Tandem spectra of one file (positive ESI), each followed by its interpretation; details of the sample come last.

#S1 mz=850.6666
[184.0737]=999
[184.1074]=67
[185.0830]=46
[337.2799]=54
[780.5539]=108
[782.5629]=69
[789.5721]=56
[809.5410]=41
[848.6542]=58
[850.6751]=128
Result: Probably PC O-42:5, C50H92NO7P, as [M+H]+. Confidence 0.84. tR 11.2 min.

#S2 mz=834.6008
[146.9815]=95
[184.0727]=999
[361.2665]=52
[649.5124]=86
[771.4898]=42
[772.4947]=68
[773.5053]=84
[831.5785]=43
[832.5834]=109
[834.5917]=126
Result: Likely formula C48H84NO8P ([M+H]+, ion C48H85NO8P+). Class: Glycerophospholipids. Confidence 0.88. tR 10.3 min.

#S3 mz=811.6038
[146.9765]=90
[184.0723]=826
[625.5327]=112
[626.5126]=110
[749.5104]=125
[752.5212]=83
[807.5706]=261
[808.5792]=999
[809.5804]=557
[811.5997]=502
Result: Best ion formula, uncertain: C46H85NO8P+. What was isolated is the M+1 isotope of that ion. tR 11.3 min.

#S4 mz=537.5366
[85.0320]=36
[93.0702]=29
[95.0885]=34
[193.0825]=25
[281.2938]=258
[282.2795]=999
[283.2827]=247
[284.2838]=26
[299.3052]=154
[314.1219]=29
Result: Best ion formula, uncertain: C34H69N2O2+. This scan alone may not settle the call. tR 10.1 min.

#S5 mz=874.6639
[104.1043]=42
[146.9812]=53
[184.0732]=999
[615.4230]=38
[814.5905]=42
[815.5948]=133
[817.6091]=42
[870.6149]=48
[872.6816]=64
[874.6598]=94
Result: Best ion formula, uncertain: C52H93NO7P+. This scan alone may not settle the call. Confidence 0.73. tR 10.2 min.
Peak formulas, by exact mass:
  m/z 815.5948 C49H84O7P+ loss of C3H9N
  m/z 874.6598 C52H93NO7P+ precursor

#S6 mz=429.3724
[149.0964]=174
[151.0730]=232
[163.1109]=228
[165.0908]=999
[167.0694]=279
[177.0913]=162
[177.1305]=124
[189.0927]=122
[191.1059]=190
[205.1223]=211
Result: Ion formula C29H49O2+; adduct and structure open. This scan alone may not settle the call. Confidence 0.95. tR 11.0 min.
Peak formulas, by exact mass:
  m/z 163.1109 C11H15O+
  m/z 165.0908 C10H13O2+
  m/z 191.1059 C12H15O2+
  m/z 205.1223 C13H17O2+

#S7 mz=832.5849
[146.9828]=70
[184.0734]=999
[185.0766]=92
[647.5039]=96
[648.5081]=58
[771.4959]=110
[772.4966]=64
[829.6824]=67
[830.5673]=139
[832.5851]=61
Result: Ion formula C48H83NO8P+; adduct and structure open. This scan alone may not settle the call. tR 10.1 min.

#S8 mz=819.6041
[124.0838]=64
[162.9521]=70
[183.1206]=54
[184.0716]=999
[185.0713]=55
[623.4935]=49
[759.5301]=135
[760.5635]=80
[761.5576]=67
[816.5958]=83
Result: Best ion formula, uncertain: C48H85NO7P+. What was isolated is the M+1 isotope of that ion. Confidence 0.53. tR 11.3 min.

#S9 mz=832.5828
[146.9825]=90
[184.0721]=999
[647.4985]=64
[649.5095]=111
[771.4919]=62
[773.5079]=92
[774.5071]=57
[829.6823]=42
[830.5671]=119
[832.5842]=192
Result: Best ion formula, uncertain: C46H84NNaO8P+. Confidence 0.61. tR 10.4 min.
Peak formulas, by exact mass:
  m/z 146.9825 C4H4O4P+
  m/z 773.5079 C43H75NaO8P+ loss of C3H9N
  m/z 832.5842 C46H84NNaO8P+ precursor

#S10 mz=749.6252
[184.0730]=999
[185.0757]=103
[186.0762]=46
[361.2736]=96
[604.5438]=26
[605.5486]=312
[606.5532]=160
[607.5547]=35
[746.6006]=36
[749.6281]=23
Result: Tentatively the lipid PC O-34:0 (C42H86NO7P, [M+H]+). What was isolated is the M+1 isotope of that ion. Confidence 0.59. tR 10.1 min.

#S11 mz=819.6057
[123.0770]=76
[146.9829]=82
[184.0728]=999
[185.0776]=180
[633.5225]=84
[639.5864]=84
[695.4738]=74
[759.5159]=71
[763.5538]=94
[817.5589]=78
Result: Tentatively the lipid PC O-40:7 (C48H84NO7P, [M+H]+). What was isolated is the M+1 isotope of that ion. Confidence 0.52. tR 11.2 min.

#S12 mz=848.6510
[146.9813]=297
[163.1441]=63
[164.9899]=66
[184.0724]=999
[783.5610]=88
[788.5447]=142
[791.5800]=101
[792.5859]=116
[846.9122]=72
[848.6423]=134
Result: Probably PC O-42:6, C50H90NO7P, as [M+H]+. Confidence 0.72. tR 11.1 min.
Peak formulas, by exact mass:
  m/z 791.5800 C46H82NO7P+•
  m/z 792.5859 C46H83NO7P+ loss of C4H8
  m/z 848.6423 C50H91NO7P+ precursor

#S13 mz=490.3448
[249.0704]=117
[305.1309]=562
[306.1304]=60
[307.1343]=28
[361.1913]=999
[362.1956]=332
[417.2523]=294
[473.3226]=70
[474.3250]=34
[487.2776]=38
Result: Best ion formula, uncertain: C29H49NO3P+. This scan alone may not settle the call. Confidence 0.69. tR 9.8 min.
Structure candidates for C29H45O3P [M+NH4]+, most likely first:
  bis(2,4-ditert-butylphenyl) methyl phosphite, COP(Oc1ccc(C(C)(C)C)cc1C(C)(C)C)Oc1ccc(C(C)(C)C)cc1C(C)(C)C 25%
  CC(C)(C)c1ccc(OP(C)(=O)Oc2ccc(C(C)(C)C)cc2C(C)(C)C)c(C(C)(C)C)c1 7%
  not listed 68%
Peak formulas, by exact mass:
  m/z 361.1913 C21H30O3P+
  m/z 417.2523 C25H38O3P+ loss of C4H11N

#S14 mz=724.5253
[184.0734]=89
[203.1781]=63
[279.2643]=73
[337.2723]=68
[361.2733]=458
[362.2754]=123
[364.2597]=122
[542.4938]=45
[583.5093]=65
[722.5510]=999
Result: Ion formula C41H75NO7P+; adduct and structure open. This scan alone may not settle the call. tR 11.1 min.

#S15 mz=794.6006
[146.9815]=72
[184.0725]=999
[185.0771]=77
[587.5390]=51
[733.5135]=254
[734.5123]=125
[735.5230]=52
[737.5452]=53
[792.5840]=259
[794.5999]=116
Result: Likely formula C46H84NO7P ([M+H]+, ion C46H85NO7P+). This scan alone may not settle the call. Confidence 0.72. tR 10.3 min.
Peak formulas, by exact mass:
  m/z 587.5390 C39H71O3+
  m/z 737.5452 C43H78O7P+ loss of C3H7N
  m/z 794.5999 C46H85NO7P+ precursor

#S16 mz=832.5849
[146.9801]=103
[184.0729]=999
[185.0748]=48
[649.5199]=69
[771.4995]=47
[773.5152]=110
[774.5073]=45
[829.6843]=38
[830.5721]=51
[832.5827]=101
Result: Best ion formula, uncertain: C46H84NNaO8P+. Confidence 0.61. tR 10.5 min.
Peak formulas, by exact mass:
  m/z 146.9801 C2H5NaO4P+
  m/z 832.5827 C46H84NNaO8P+ precursor

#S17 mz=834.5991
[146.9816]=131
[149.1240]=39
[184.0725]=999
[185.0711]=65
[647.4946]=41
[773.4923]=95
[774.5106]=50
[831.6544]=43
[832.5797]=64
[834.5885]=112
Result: Probably PC 40:6, C48H84NO8P, as [M+H]+. Confidence 0.83. tR 10.6 min.
Peak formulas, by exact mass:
  m/z 647.4946 C36H72O7P+
  m/z 834.5885 C48H85NO8P+ precursor

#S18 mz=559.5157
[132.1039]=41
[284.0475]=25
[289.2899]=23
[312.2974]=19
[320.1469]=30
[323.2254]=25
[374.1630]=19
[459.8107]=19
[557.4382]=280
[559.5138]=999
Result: Best ion formula, uncertain: C34H68N2NaO2+. This ion alone may not settle the call. tR 10.0 min.

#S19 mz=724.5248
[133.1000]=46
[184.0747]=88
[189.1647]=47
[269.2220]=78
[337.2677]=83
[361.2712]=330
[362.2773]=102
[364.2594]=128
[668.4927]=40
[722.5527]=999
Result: Ion formula C41H75NO7P+; adduct and structure open. tR 11.1 min.

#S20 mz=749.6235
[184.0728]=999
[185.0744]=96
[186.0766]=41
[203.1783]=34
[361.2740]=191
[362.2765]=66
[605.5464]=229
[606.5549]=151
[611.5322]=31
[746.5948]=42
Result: Probably PC O-34:0, C42H86NO7P, as [M+H]+. What was isolated is the M+1 isotope of that ion. Confidence 0.78. tR 10.6 min.

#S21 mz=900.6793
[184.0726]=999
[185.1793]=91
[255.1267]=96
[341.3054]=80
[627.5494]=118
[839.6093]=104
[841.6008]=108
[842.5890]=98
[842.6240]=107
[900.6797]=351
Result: Best ion formula, uncertain: C54H95NO7P+. This scan alone may not settle the call. Confidence 0.64. tR 9.9 min.
Peak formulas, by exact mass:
  m/z 839.6093 C51H86NO6P+•
  m/z 841.6008 C51H86O7P+ loss of C3H9N
  m/z 900.6797 C54H95NO7P+ precursor

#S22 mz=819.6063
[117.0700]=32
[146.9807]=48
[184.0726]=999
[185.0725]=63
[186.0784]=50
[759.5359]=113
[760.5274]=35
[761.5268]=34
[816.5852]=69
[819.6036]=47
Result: Tentatively the lipid PC O-40:7 (C48H84NO7P, [M+H]+). What was isolated is the M+1 isotope of that ion. Confidence 0.57. tR 11.0 min.

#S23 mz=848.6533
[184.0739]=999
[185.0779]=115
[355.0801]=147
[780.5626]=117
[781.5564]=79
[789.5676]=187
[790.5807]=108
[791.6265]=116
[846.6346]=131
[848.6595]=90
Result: Tentatively the lipid PC O-42:6 (C50H90NO7P, [M+H]+). This scan alone may not settle the call. Confidence 0.66. tR 11.1 min.
Peak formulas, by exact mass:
  m/z 790.5807 C47H83O7P+•
  m/z 791.6265 C48H88O6P+ loss of C2H3NO

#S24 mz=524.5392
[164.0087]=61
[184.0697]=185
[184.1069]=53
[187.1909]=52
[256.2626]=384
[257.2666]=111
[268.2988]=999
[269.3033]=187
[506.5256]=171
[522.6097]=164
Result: Best ion formula, uncertain: C34H70NO2+. This scan alone may not settle the call. Confidence 0.84. tR 11.4 min.
Peak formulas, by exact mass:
  m/z 256.2626 C16H34NO+
  m/z 268.2988 C18H38N+
  m/z 506.5256 C34H68NO+ loss of H2O

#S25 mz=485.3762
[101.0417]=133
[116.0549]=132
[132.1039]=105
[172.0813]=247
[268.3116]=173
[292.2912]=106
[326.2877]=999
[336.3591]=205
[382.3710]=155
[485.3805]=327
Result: Ion formula C27H53N2O3S+; adduct and structure open. This scan alone may not settle the call. tR 10.1 min.

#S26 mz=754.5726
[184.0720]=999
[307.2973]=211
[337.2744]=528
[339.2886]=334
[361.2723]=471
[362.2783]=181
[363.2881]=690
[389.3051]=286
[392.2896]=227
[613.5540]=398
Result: Best ion formula, uncertain: C43H81NO7P+. Class: Glycerophospholipids. Confidence 0.72. tR 9.9 min.
Peak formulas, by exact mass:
  m/z 307.2973 C21H39O+
  m/z 337.2744 C24H35N+•
  m/z 339.2886 C21H39O3+
  m/z 361.2723 C23H37O3+
  m/z 363.2881 C23H39O3+
  m/z 392.2896 C20H43NO4P+
  m/z 613.5540 C41H73O3+

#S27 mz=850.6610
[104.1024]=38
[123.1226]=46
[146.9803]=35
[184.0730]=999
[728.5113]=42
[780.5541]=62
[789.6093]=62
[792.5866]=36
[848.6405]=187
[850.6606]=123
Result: Probably PC O-42:5, C50H92NO7P, as [M+H]+. This scan alone may not settle the call. Confidence 0.78. tR 11.1 min.
Peak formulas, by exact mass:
  m/z 789.6093 C48H86O6P+ loss of C2H7NO
  m/z 850.6606 C50H93NO7P+ precursor

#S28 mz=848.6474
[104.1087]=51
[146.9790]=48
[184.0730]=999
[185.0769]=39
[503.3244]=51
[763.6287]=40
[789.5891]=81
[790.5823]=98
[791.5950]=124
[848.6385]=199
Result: Tentatively the lipid PC O-42:6 (C50H90NO7P, [M+H]+). This scan alone may not settle the call. Confidence 0.70. tR 11.0 min.
Peak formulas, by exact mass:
  m/z 503.3244 C30H48O4P+
  m/z 848.6385 C50H91NO7P+ precursor

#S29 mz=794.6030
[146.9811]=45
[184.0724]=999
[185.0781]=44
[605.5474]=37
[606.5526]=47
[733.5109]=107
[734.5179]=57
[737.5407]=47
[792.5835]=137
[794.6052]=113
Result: Best ion formula, uncertain: C46H85NO7P+. Class: Glycerophospholipids. Confidence 0.63. tR 10.2 min.
Peak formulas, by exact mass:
  m/z 606.5526 C35H77NO4P+
  m/z 737.5407 C43H78O7P+ loss of C3H7N
  m/z 794.6052 C46H85NO7P+ precursor

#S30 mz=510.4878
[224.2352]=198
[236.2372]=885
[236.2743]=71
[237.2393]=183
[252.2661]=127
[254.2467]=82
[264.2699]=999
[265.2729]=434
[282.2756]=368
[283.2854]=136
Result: Best ion formula, uncertain: C32H64NO3+. This scan alone may not settle the call. tR 11.4 min.

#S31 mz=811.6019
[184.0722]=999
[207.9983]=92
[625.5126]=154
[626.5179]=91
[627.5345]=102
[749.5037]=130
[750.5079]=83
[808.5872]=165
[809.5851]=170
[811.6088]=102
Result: Probably PC 38:4, C46H84NO8P, as [M+H]+. What was isolated is the M+1 isotope of that ion. Confidence 0.78. tR 11.2 min.

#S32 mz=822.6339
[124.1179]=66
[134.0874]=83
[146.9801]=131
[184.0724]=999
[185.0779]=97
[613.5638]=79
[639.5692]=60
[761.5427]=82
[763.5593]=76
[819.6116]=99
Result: Likely formula C48H88NO7P ([M+H]+, ion C48H89NO7P+). Confidence 0.76. tR 11.3 min.
Peak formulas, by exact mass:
  m/z 639.5692 C43H75O3+
  m/z 763.5593 C45H80O7P+ loss of C3H9N

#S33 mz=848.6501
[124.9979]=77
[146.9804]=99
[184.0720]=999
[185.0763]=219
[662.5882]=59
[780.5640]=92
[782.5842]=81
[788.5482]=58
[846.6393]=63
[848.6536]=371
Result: Probably PC O-42:6, C50H90NO7P, as [M+H]+. Confidence 0.76. tR 11.0 min.
Peak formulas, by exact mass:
  m/z 782.5842 C48H81NO5P+ loss of C2H10O2
  m/z 848.6536 C50H91NO7P+ precursor

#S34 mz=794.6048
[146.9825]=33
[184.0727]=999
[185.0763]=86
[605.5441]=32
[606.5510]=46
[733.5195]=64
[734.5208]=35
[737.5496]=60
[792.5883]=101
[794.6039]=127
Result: Best ion formula, uncertain: C46H85NO7P+. Confidence 0.63. tR 10.2 min.

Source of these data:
Species: Homo sapiens
Acquired on: maXis
Preparation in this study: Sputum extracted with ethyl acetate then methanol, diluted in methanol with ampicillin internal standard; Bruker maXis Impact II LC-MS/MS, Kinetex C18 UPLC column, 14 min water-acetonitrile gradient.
Method: Bruker maXis Impact II, C18 reversed-phase LC-MS/MS
Material: sputum
Extract: ethyl acetate and methanol
Clinical group: cystic fibrosis
Data set: Longitudinal CF Sputum Samples
